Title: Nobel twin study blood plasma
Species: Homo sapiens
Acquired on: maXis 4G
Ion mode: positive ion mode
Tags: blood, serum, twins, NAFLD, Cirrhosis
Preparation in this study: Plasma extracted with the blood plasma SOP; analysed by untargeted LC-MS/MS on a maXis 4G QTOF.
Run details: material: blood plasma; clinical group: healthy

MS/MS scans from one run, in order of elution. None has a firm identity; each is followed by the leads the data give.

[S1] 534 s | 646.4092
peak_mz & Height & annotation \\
646.4077 & 3235 & C33H61NO9P+ precursor \\
644.4000 & 190 &  \\
475.2174 & 198 &  \\
425.3015 & 198 &  \\
341.2159 & 194 &  \\
185.0752 & 487 &  \\
184.0737 & 10000 & C5H15NO4P+ \\
124.9989 & 922 &  \\
104.1075 & 333 &  \\
86.0965 & 768 & C5H12N+ \\
Assignment: Ion formula probably C33H61NO9P+.

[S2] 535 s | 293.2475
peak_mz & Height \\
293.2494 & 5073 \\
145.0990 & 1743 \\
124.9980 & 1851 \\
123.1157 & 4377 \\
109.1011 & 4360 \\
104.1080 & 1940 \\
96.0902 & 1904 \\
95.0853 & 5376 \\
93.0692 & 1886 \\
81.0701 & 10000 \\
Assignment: The ion is C19H33O2+. A better scan would help confirm this.

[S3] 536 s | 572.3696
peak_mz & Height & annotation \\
572.3692 & 10000 & C28H56NNaO7P+ precursor \\
514.2988 & 1392 &  \\
513.2969 & 4897 & C25H47NaO7P+ \\
375.2508 & 598 &  \\
367.3197 & 776 &  \\
184.0732 & 990 &  \\
146.9831 & 1222 &  \\
105.1124 & 1071 &  \\
104.1063 & 5752 & C5H14NO+ \\
86.0979 & 945 &  \\
Assignment: Likely formula C28H56NO7P ([M+Na]+, ion C28H56NNaO7P+). Class: Glycerophospholipids.

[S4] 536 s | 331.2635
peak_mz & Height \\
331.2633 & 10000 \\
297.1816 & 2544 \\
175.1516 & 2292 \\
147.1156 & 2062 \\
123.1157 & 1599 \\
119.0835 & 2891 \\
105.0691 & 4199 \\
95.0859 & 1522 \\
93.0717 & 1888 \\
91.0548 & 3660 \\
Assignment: The ion is C22H35O2+.

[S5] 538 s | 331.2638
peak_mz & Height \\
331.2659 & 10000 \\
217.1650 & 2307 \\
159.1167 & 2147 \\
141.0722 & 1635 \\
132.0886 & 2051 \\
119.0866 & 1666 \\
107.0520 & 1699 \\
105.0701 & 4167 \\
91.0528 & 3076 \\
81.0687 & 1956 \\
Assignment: By mass alone: 159.1167 C12H15+, 105.0701 C8H9+.

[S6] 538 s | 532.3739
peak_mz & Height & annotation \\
532.3741 & 10000 & C26H56NNaO6P+ precursor \\
530.3600 & 1949 &  \\
529.8686 & 608 &  \\
529.3669 & 879 &  \\
475.3056 & 431 &  \\
474.3030 & 2057 &  \\
473.3013 & 5737 & C23H47NaO6P+ \\
471.2807 & 845 &  \\
104.1066 & 4067 & C5H14NO+ \\
86.0966 & 961 & C5H12N+ \\
Assignment: A weak lead: LPC O-18:0, C26H56NO6P, [M+Na]+.

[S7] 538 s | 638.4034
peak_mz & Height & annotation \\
638.4023 & 2004 & C31H61NO10P+ precursor \\
636.4236 & 1781 &  \\
510.3984 & 191 &  \\
186.0784 & 177 &  \\
185.0760 & 713 &  \\
184.0732 & 10000 & C5H15NO4P+ \\
124.9994 & 1102 & C2H6O4P+ \\
86.0972 & 179 &  \\
Assignment: A weak lead: PC 23:1;O2, C31H60NO10P, [M+H]+.

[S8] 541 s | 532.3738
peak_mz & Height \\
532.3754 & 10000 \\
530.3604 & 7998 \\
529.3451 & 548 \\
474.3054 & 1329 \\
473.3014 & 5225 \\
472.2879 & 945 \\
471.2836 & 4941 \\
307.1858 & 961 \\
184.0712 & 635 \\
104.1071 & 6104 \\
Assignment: The ion is C26H56NNaO6P+.

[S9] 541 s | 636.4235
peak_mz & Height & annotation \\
636.4253 & 4290 & C32H63NO9P+ precursor \\
634.4498 & 182 &  \\
185.0777 & 636 &  \\
184.0738 & 10000 & C5H15NO4P+ \\
124.9994 & 792 & C2H6O4P+ \\
86.0957 & 296 &  \\
Assignment: Likely formula C32H62NO9P ([M+H]+, ion C32H63NO9P+). Class: Glycerophospholipids.

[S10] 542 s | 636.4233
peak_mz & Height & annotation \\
636.4243 & 4136 & C32H63NO9P+ precursor \\
634.4733 & 169 &  \\
634.4110 & 155 &  \\
617.4947 & 103 &  \\
616.4738 & 244 &  \\
185.0782 & 437 &  \\
184.0735 & 10000 & C5H15NO4P+ \\
124.9989 & 631 &  \\
104.1081 & 204 &  \\
Assignment: Likely formula C32H62NO9P ([M+H]+, ion C32H63NO9P+). Class: Glycerophospholipids.

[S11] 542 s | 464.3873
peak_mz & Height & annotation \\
464.3876 & 9448 & C25H55NO4P+ precursor \\
462.3299 & 524 &  \\
447.3431 & 219 &  \\
429.3438 & 205 &  \\
294.3139 & 234 &  \\
185.0768 & 465 &  \\
184.0737 & 10000 & C5H15NO4P+ \\
161.1312 & 244 &  \\
124.9999 & 2123 & C2H6O4P+ \\
86.0966 & 1664 & C5H12N+ \\
Assignment: Ion formula probably C25H55NO4P+. A better scan would help confirm this.

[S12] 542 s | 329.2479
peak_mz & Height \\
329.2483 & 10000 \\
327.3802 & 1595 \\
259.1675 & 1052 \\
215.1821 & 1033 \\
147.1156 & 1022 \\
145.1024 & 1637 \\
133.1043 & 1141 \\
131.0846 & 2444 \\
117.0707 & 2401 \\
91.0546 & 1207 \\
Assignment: The ion is C22H33O2+.

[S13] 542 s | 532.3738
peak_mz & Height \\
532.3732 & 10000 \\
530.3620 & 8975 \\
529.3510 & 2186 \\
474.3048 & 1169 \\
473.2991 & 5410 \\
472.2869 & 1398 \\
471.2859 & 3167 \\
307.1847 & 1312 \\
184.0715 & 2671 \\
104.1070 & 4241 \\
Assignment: The ion is C26H56NNaO6P+.

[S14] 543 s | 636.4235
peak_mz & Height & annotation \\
636.4245 & 3215 & C32H63NO9P+ precursor \\
634.4372 & 240 &  \\
617.4772 & 267 &  \\
616.4754 & 449 &  \\
347.2182 & 165 &  \\
185.0770 & 605 &  \\
184.0740 & 10000 & C5H15NO4P+ \\
124.9996 & 751 & C2H6O4P+ \\
104.1074 & 448 & C5H14NO+ \\
86.0968 & 291 &  \\
Assignment: Likely formula C32H62NO9P ([M+H]+, ion C32H63NO9P+). Class: Glycerophospholipids.

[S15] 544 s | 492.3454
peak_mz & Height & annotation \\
492.3455 & 10000 & C25H51NO6P+ precursor \\
489.3621 & 614 &  \\
474.3408 & 1013 &  \\
339.3427 & 785 &  \\
338.3443 & 1688 &  \\
321.3378 & 858 &  \\
320.3320 & 3394 & C22H42N+ \\
184.0736 & 3772 & C5H15NO4P+ \\
155.0110 & 521 & C3H8O5P+ \\
104.1075 & 1282 & C5H14NO+ \\
Assignment: Ion formula probably C25H51NO6P+.

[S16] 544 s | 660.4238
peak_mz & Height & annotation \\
660.4216 & 3591 & C34H63NO9P+ precursor \\
658.5026 & 171 &  \\
658.4097 & 160 &  \\
475.3434 & 201 &  \\
347.2256 & 148 &  \\
185.0827 & 341 &  \\
184.0736 & 10000 & C5H15NO4P+ \\
124.9995 & 912 & C2H6O4P+ \\
87.0998 & 207 &  \\
86.0960 & 516 & C5H12N+ \\
Assignment: Ion formula probably C34H63NO9P+. A better scan would help confirm this.

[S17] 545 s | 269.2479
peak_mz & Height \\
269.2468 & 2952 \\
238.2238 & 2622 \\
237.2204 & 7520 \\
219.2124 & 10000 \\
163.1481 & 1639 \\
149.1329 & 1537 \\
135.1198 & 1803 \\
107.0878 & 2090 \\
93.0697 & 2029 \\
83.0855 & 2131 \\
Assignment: The ion is C17H33O2+.

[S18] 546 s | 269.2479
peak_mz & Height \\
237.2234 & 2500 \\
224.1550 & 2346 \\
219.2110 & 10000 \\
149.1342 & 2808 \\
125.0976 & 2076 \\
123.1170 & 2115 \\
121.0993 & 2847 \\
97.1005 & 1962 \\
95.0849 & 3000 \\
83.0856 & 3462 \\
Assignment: The ion is C17H33O2+. Some main peaks are unassigned, so the spectrum may be mixed.

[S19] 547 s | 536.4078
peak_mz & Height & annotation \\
536.4080 & 10000 &  \\
534.4007 & 266 &  \\
282.2755 & 110 &  \\
185.0772 & 205 &  \\
184.0736 & 3420 & C5H15NO4P+ \\
166.0617 & 193 &  \\
124.9989 & 1075 &  \\
105.1110 & 250 &  \\
104.1072 & 6343 & C5H14NO+ \\
86.0965 & 366 & C5H12N+ \\
Assignment: A weak lead: LPC O-20:1, C28H58NO6P, [M+H]+.

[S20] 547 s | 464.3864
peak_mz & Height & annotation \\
464.3876 & 9863 & C25H55NO4P+ precursor \\
447.3501 & 787 &  \\
445.3294 & 951 &  \\
429.3338 & 926 &  \\
365.3068 & 1100 &  \\
291.2711 & 966 &  \\
185.0795 & 906 &  \\
184.0734 & 10000 & C5H15NO4P+ \\
163.1492 & 728 & C12H19+ \\
124.9996 & 2477 & C2H6O4P+ \\
Assignment: Ion formula probably C25H55NO4P+.

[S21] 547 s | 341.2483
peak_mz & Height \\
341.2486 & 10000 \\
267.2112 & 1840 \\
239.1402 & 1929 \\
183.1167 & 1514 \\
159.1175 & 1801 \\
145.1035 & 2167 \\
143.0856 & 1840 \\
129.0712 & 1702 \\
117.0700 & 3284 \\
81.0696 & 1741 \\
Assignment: Ion formula probably C23H33O2+.

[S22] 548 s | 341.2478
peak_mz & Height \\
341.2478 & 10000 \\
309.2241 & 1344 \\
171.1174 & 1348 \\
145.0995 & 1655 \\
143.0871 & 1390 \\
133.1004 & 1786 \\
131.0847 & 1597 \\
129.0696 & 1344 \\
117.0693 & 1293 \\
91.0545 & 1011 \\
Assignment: The ion is C23H33O2+.

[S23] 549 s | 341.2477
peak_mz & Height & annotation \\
341.2482 & 10000 & C23H33O2+ precursor \\
309.2214 & 1281 & C22H29O+ \\
267.2088 & 936 &  \\
185.1329 & 1356 & C14H17+ \\
157.1010 & 1251 & C12H13+ \\
145.1005 & 1266 & C11H13+ \\
143.0847 & 992 & C11H11+ \\
131.0847 & 1190 & C10H11+ \\
129.0703 & 1234 & C10H9+ \\
119.0863 & 1121 & C9H11+ \\
Assignment: The ion is C23H33O2+. A better scan would help confirm this.

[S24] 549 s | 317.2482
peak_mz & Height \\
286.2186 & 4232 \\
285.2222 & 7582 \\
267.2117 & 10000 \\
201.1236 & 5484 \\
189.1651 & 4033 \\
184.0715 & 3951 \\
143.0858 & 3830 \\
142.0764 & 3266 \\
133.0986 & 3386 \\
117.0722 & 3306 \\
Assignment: Mass differences fit CH4O to 285.2222. By mass alone: 143.0858 C11H11+.

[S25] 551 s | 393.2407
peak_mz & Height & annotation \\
391.3212 & 640 &  \\
391.2900 & 767 &  \\
391.2291 & 489 &  \\
355.2561 & 640 &  \\
337.6834 & 572 &  \\
239.2370 & 2318 & C16H31O+ \\
155.0101 & 10000 & C3H8O5P+ \\
98.9847 & 1400 & H4O4P+ \\
95.0853 & 640 & C7H11+ \\
83.0867 & 482 &  \\
Assignment: Ion formula probably C19H38O6P+.
Structure candidates for C19H37O6P [M+H]+, most likely first: CPA(16:0/0:0), CCCCCCCCCCCCCCCC(=O)OCC1COP(=O)(O)O1 0.30 | something else 0.70

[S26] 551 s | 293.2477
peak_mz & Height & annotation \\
293.2476 & 10000 & C19H33O2+ precursor \\
261.2245 & 2939 &  \\
243.2125 & 1426 &  \\
163.1122 & 1316 & C11H15O+ \\
137.1328 & 1901 & C10H17+ \\
123.1173 & 3501 & C9H15+ \\
121.1000 & 1389 &  \\
109.1012 & 6528 & C8H13+ \\
95.0858 & 9658 & C7H11+ \\
81.0699 & 9526 & C6H9+ \\
Assignment: A weak lead: FA 18:3 methyl ester, C19H32O2, [M+H]+.

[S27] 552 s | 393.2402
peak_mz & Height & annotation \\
355.2638 & 1016 &  \\
345.2904 & 862 &  \\
239.2397 & 4250 &  \\
184.0725 & 2396 &  \\
156.0173 & 992 &  \\
155.0102 & 10000 & C3H8O5P+ \\
98.9836 & 1782 & H4O4P+ \\
97.1018 & 1276 & C7H13+ \\
95.0838 & 1263 &  \\
85.1007 & 1688 & C6H13+ \\
Assignment: Ion formula probably C19H38O6P+. Class: Glycerophospholipids.

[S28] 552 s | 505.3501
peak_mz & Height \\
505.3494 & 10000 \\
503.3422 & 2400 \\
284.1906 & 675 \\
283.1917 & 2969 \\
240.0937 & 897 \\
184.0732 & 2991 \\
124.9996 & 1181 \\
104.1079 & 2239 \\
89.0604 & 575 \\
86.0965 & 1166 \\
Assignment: By mass alone: 86.0965 C5H12N+.

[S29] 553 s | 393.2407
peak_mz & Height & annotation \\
393.2405 & 941 & C19H38O6P+ precursor \\
239.2353 & 2925 &  \\
221.2316 & 651 &  \\
184.0726 & 1250 &  \\
155.0103 & 10000 & C3H8O5P+ \\
123.1190 & 663 &  \\
109.1015 & 934 & C8H13+ \\
98.9831 & 1237 &  \\
95.0838 & 941 &  \\
85.1026 & 1237 &  \\
Assignment: Ion formula probably C19H38O6P+. A better scan would help confirm this.

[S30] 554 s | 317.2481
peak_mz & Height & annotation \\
317.2484 & 10000 & C21H33O2+ precursor \\
285.2223 & 5425 & C20H29O+ \\
267.2119 & 3640 & C20H27+ \\
169.1012 & 2795 & C13H13+ \\
145.1014 & 3052 & C11H13+ \\
131.0862 & 3960 & C10H11+ \\
129.0699 & 3152 & C10H9+ \\
119.0852 & 2944 & C9H11+ \\
105.0705 & 2683 & C8H9+ \\
91.0543 & 2566 & C7H7+ \\
Assignment: Likely formula C21H32O2 ([M+H]+, ion C21H33O2+). Class: Fatty Acyls.

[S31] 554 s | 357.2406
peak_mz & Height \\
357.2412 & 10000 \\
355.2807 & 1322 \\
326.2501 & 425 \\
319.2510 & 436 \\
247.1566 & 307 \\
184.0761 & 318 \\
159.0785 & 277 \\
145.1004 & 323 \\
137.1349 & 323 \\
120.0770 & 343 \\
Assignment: Ion formula probably C21H34NaO3+. A better scan would help confirm this.

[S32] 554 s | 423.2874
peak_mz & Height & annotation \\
423.2877 & 4785 & C21H44O6P+ precursor \\
173.0218 & 9380 & C3H10O6P+ \\
155.0099 & 10000 & C3H8O5P+ \\
125.1321 & 1964 & C9H17+ \\
111.1181 & 2549 &  \\
109.1026 & 2703 &  \\
98.9844 & 7847 & H4O4P+ \\
97.1008 & 2405 & C7H13+ \\
83.0860 & 3320 & C6H11+ \\
81.0677 & 1655 &  \\
Assignment: A weak lead: LPA O-18:1, C21H43O6P, [M+H]+.

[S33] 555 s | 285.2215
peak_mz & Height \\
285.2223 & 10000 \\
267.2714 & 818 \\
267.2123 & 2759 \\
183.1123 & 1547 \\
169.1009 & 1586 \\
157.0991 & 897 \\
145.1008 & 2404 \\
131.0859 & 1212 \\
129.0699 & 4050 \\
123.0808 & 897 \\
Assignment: The ion is C20H29O+.

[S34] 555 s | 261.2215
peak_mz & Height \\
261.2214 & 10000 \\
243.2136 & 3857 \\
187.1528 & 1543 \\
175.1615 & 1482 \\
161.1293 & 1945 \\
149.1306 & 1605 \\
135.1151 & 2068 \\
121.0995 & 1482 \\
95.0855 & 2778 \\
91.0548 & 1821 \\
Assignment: The ion is C18H29O+.
